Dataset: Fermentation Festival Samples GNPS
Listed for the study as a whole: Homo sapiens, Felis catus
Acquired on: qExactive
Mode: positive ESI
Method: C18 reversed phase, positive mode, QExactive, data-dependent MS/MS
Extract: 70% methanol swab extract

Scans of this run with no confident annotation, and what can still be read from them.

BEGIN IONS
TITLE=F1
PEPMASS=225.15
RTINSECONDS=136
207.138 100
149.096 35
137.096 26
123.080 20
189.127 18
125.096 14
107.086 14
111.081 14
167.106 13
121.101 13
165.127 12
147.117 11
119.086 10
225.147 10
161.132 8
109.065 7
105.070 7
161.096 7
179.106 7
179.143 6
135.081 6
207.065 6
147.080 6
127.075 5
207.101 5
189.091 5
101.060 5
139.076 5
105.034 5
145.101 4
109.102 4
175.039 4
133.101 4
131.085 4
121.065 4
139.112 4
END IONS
Small ions: 165.127 C11H17O+, 161.132 C12H17+, 149.096 C10H13O+, 147.117 C11H15+, 137.096 C9H13O+, 135.081 C9H11O+, 127.075 C7H11O2+, 125.096 C8H13O+, 123.080 C8H11O+, 121.101 C9H13+, 119.086 C9H11+, 111.081 C7H11O+, 109.065 C7H9O+, 107.086 C8H11+, 105.070 C8H9+.

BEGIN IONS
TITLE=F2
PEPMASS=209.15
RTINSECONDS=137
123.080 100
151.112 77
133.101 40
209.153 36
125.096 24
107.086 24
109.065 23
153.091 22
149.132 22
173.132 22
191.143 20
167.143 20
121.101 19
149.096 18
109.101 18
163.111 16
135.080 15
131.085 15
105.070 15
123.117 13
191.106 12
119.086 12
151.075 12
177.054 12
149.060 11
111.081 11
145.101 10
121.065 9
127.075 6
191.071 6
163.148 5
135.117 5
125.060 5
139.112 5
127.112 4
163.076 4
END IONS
Unknown.

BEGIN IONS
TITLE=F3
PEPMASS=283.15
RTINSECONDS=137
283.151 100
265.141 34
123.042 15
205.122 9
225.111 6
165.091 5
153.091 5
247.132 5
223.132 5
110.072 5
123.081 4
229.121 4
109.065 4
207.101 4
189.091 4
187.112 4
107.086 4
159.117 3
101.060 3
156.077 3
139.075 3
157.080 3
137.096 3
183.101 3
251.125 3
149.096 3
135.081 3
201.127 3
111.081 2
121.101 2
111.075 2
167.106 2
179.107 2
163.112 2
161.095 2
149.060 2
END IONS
Small ions: 159.117 C12H15+, 121.101 C9H13+, 110.072 C5H8N3+, 107.086 C8H11+, 101.060 C5H9O2+.

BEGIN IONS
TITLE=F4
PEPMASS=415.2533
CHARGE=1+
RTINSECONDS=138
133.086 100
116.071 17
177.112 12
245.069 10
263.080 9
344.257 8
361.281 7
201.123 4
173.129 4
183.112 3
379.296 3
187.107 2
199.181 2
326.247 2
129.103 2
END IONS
Small ions: 133.086 C6H13O3+, 116.071 C5H10NO2+.

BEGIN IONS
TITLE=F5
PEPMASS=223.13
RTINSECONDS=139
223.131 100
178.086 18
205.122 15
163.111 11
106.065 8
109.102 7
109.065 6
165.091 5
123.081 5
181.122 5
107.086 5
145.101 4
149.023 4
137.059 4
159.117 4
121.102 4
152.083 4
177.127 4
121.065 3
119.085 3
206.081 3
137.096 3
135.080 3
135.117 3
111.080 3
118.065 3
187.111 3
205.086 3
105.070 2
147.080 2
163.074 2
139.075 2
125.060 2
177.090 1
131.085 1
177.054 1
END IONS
Small ions: 111.080 C7H11O+, 109.102 C8H13+.

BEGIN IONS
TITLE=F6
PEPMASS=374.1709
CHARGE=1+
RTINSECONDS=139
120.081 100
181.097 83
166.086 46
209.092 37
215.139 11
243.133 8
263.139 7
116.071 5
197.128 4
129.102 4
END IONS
Small ions: 120.081 C8H10N+.

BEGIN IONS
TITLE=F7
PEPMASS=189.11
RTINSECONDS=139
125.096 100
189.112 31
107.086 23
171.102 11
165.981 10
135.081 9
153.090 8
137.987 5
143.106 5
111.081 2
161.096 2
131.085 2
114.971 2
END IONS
Not annotated.

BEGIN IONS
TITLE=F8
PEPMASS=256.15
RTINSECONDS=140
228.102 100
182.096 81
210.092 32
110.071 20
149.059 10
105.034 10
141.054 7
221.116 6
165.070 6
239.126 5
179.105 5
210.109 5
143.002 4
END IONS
No confident match or formula.

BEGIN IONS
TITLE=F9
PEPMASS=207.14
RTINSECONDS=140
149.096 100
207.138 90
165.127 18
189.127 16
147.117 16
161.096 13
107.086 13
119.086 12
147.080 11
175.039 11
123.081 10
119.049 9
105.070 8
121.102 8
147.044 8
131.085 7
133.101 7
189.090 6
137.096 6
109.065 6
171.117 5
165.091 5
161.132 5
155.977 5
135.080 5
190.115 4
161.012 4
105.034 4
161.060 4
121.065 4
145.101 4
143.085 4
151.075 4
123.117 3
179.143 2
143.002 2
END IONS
Small ions: 123.081 C8H11O+, 121.102 C9H13+, 109.065 C7H9O+, 107.086 C8H11+, 105.070 C8H9+.

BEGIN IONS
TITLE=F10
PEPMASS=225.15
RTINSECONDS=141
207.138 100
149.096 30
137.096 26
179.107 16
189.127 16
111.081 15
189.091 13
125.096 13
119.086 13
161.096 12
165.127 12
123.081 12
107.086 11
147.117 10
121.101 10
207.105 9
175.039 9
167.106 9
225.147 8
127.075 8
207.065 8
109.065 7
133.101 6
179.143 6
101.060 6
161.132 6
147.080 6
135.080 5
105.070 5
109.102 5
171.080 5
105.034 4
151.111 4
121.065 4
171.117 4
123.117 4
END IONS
Small ions: 165.127 C11H17O+, 161.132 C12H17+, 149.096 C10H13O+, 147.117 C11H15+, 137.096 C9H13O+, 135.080 C9H11O+, 133.101 C10H13+, 127.075 C7H11O2+, 125.096 C8H13O+, 123.081 C8H11O+, 121.101 C9H13+, 119.086 C9H11+, 111.081 C7H11O+, 109.102 C8H13+, 109.065 C7H9O+, 107.086 C8H11+, 105.070 C8H9+, 101.060 C5H9O2+.

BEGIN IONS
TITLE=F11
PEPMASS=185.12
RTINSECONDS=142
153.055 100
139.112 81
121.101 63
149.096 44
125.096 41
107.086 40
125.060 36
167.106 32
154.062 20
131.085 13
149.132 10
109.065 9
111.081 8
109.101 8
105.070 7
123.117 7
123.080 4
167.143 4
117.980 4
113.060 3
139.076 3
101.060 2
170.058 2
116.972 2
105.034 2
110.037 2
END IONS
Small ions: 131.085 C10H11+.

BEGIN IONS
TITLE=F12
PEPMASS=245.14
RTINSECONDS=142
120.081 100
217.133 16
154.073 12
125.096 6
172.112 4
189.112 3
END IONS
Small ions: 125.096 C8H13O+, 120.081 C8H10N+.

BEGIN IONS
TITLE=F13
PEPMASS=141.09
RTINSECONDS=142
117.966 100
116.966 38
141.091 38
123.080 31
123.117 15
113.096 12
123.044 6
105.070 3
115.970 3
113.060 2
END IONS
Small ions: 123.080 C8H11O+, 113.096 C7H13O+.

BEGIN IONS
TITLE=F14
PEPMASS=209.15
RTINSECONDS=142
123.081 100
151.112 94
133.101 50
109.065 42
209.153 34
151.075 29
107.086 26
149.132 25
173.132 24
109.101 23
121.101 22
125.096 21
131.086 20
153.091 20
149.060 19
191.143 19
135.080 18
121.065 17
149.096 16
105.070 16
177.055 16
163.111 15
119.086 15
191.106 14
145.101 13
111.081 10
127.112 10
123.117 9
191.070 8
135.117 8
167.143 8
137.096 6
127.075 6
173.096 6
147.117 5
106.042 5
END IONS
Small ions: 163.111 C11H15O+, 127.112 C8H15O+.

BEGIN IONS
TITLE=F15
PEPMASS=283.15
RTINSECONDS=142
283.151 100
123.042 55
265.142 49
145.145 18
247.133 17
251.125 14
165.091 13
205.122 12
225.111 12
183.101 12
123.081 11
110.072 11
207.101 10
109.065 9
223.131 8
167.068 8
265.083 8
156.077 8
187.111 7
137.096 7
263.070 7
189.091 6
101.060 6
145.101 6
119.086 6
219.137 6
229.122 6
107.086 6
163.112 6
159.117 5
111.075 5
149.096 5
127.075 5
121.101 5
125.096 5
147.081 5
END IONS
Small ions: 159.117 C12H15+, 145.145 C6H17N4+, 145.101 C11H13+, 127.075 C7H11O2+, 125.096 C8H13O+, 121.101 C9H13+, 119.086 C9H11+, 110.072 C5H8N3+, 107.086 C8H11+, 101.060 C5H9O2+.
